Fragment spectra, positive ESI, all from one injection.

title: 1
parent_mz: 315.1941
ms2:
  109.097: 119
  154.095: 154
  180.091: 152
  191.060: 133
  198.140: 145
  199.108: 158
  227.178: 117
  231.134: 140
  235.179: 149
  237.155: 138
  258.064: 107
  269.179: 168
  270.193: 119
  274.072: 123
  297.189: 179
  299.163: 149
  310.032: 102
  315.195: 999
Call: Tentative composition C20H27O3+. A better scan would help confirm this. Some main peaks are unassigned, so the spectrum may be mixed. Observed at 254 s.

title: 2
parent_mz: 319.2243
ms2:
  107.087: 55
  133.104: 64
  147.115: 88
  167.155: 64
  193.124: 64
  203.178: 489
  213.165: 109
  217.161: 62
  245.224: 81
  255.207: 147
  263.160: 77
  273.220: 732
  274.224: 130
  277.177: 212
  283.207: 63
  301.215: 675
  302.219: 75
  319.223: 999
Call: Likely formula C20H30O3 ([M+H]+, ion C20H31O3+). Observed at 256 s.
Annotated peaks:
  107.087 = C8H11+
  147.115 = C11H15+
  193.124 = C12H17O2+
  203.178 = C15H23+
  213.165 = C16H21+
  245.224 = C18H29+ (loss of C2H2O3)
  273.220 = C19H29O+ (loss of CH2O2)
  277.177 = C17H25O3+ (loss of C3H6)
  283.207 = C20H27O+ (loss of 2 H2O)
  301.215 = C20H29O2+ (loss of H2O)
  319.223 = precursor
Ranked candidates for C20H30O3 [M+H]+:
  Isosteviol, CC12CCC3C(CCC4C(C)(C(=O)O)CCCC34C)(CC1=O)C2, p=0.26
  Steviol, C=C1CC23CCC4C(C)(C(=O)O)CCCC4(C)C2CCC1(O)C3, p=0.09
  12-Hydroxyabietic acid, CC(C)C1=CC2=CCC3C(C)(C(=O)O)CCCC3(C)C2CC1O, p=0.04
  C=CC1(C)CCC2C(CCC3C(C)(C(=O)O)CCCC23C)C1=O, p=0.03
  none of these, p=0.58

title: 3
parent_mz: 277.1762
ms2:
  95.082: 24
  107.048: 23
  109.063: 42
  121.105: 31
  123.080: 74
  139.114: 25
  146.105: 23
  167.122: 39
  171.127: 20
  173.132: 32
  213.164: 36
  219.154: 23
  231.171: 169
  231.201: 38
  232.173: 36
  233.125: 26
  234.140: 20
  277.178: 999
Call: Tentative composition C15H26NaO3+. Observed at 257 s.
Annotated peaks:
  123.080 = C8H11O+
  231.171 = C14H24NaO+ (loss of CH2O2)
  277.178 = precursor
Ranked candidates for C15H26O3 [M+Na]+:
  6-Acetoxydihydrotheaspirane, CC(=O)OC1(C)CCCC(C)(C)C12CCC(C)O2, p=0.49
  none of these, p=0.51

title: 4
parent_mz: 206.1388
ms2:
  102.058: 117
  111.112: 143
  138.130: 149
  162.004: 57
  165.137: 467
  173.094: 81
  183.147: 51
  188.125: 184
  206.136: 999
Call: Tentative composition C9H20NO4+. A better scan would help confirm this. Observed at 258 s.

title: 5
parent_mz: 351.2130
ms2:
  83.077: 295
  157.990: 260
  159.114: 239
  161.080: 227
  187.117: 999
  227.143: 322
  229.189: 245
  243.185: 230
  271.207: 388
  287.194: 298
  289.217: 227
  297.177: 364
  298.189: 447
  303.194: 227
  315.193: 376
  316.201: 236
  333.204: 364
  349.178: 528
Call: Tentative composition C20H31O5+. A better scan would help confirm this. Some main peaks are unassigned, so the spectrum may be mixed. Observed at 259 s.

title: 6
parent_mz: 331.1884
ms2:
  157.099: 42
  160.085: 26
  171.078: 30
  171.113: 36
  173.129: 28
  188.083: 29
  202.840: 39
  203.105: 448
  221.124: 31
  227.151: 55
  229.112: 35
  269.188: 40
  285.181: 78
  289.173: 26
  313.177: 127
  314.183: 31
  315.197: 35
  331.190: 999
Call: Tentative composition C20H27O4+. Observed at 261 s.
Annotated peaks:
  157.099 = C12H13+
  203.105 = C13H15O2+
  269.188 = C19H25O+ (loss of CH2O3)
  313.177 = C20H25O3+ (loss of H2O)
  331.190 = precursor

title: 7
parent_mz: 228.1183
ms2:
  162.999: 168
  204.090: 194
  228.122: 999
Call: Tentative composition C9H19NNaO4+. Another ion of the same compound would help confirm this. Observed at 261 s.

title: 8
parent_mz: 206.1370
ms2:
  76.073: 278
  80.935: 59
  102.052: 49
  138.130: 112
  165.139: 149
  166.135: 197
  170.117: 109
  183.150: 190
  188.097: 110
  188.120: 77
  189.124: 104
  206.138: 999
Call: The ion is C9H20NO4+. A better scan would help confirm this. Observed at 262 s.

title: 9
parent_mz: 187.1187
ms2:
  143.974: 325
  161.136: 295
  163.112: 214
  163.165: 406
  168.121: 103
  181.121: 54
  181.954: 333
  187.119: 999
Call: Tentative composition C10H16N2Na+. Another ion of the same compound would help confirm this. Some main peaks are unassigned, so the spectrum may be mixed. Observed at 263 s.

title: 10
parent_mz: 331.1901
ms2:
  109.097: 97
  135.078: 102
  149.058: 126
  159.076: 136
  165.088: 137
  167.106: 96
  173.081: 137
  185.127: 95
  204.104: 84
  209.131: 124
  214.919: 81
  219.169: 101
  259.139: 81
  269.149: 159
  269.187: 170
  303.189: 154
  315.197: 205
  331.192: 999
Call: Tentative composition C20H27O4+. Observed at 263 s.

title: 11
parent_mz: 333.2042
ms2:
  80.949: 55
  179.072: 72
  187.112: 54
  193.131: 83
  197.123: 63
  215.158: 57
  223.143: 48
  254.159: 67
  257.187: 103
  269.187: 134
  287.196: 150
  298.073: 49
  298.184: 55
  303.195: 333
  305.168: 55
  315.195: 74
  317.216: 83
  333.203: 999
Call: The ion is C20H29O4+. A better scan would help confirm this. Observed at 265 s.

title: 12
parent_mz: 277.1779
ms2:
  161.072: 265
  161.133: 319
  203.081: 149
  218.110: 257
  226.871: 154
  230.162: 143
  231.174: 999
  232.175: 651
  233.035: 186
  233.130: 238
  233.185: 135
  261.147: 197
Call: The ion is C17H25O3+. A better scan would help confirm this. Observed at 266 s.

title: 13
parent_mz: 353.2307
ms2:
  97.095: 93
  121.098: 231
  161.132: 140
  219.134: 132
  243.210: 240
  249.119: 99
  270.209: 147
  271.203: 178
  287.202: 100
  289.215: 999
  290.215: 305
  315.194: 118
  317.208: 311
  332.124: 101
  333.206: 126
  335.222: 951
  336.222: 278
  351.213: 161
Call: Likely formula C20H32O5 ([M+H]+, ion C20H33O5+). Observed at 268 s.
Annotated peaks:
  161.132 = C12H17+
  243.210 = C18H27+
  271.203 = C19H27O+ (loss of CH6O4)
  287.202 = C19H27O2+ (loss of CH6O3)
  289.215 = C19H29O2+ (loss of CH2O2 + H2O)
  317.208 = C20H29O3+ (loss of 2 H2O)
  335.222 = C20H31O4+ (loss of H2O)

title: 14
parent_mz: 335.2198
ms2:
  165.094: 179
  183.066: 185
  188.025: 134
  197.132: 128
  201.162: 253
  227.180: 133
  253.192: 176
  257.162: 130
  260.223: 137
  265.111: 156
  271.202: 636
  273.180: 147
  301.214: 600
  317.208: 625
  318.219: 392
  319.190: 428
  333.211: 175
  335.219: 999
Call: Tentative composition C20H31O4+. Observed at 269 s.

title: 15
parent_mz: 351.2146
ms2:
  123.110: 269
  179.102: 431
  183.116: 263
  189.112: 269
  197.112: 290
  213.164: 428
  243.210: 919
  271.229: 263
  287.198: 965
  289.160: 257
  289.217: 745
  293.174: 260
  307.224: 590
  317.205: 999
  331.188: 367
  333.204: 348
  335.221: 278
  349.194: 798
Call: Tentative composition C20H31O5+. Observed at 269 s.

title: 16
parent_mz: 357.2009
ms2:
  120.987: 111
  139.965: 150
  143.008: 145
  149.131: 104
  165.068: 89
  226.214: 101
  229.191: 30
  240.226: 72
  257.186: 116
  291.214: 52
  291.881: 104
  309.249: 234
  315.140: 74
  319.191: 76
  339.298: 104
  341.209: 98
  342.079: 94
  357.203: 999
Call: The ion is C20H30NaO4+. Another ion of the same compound would help confirm this. Observed at 270 s.

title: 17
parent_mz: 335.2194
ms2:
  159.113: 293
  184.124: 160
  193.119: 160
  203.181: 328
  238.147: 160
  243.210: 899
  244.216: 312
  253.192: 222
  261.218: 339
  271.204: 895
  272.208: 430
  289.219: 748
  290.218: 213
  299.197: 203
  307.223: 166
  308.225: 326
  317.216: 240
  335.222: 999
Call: Likely formula C20H30O4 ([M+H]+, ion C20H31O4+). Observed at 271 s.
Annotated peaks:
  203.181 = C15H23+
  243.210 = C18H27+ (loss of C2H4O4)
  253.192 = C19H25+ (loss of CH6O4)
  261.218 = C18H29O+ (loss of C2H2O3)
  271.204 = C19H27O+ (loss of CH2O2 + H2O)
  289.219 = C19H29O2+ (loss of CH2O2)
  299.197 = C20H27O2+ (loss of 2 H2O)
  307.223 = C19H31O3+ (loss of CO)
  335.222 = precursor

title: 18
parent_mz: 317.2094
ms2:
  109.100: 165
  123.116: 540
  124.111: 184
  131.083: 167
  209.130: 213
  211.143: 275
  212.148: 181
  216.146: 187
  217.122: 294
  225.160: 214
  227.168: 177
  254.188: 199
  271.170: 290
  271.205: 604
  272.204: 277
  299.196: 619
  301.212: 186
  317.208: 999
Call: Tentative composition C20H29O3+. Observed at 271 s.

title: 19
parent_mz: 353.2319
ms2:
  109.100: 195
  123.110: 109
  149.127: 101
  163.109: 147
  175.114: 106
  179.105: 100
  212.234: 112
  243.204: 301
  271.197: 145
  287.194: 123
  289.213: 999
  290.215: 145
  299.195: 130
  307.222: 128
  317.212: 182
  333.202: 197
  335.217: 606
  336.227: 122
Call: Likely formula C20H32O5 ([M+H]+, ion C20H33O5+). Observed at 272 s.
Annotated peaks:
  109.100 = C8H13+
  179.105 = C11H15O2+
  289.213 = C19H29O2+ (loss of CH2O2 + H2O)
  317.212 = C20H29O3+ (loss of 2 H2O)
  335.217 = C20H31O4+ (loss of H2O)

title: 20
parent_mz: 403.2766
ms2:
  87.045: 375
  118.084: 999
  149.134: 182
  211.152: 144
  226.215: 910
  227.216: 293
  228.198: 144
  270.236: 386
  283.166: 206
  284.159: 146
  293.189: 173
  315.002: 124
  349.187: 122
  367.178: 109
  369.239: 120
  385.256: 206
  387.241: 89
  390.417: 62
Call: Tentative composition C20H39N2O6+. A better scan would help confirm this. Observed at 273 s.

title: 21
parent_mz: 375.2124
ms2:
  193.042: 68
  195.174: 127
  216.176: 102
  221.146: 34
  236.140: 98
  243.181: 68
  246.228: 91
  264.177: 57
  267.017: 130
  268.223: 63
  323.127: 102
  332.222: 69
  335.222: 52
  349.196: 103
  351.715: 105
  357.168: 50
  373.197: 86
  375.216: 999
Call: The ion is C20H32NaO5+. Another ion of the same compound would help confirm this. Observed at 274 s.

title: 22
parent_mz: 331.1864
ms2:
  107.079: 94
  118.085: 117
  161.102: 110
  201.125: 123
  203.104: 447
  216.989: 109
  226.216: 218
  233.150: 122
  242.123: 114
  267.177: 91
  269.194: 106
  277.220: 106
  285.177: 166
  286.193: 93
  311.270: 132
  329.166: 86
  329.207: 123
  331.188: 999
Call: Tentative composition C20H27O4+. A better scan would help confirm this. Some main peaks are unassigned, so the spectrum may be mixed. Observed at 275 s.

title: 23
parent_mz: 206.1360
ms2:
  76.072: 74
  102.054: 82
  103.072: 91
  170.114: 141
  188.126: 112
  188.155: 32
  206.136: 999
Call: The ion is C9H20NO4+. A better scan would help confirm this. Observed at 275 s.

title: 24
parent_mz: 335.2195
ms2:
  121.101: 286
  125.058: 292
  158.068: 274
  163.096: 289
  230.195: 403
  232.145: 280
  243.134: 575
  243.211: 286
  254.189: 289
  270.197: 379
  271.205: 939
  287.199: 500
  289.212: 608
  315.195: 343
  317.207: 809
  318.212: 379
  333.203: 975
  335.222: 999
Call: Tentative composition C20H31O4+. Observed at 275 s.

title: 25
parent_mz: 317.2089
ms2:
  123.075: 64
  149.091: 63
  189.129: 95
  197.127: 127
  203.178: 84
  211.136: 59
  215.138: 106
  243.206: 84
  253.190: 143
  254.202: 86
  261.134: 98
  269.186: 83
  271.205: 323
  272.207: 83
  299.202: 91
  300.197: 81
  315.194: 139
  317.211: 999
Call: Tentative composition C20H29O3+. Observed at 276 s.

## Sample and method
Species: Homo sapiens
Acquired on: maXis
Preparation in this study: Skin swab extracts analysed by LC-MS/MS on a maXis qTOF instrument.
Material: skin swab extract
Data set: skin swabs
Accession: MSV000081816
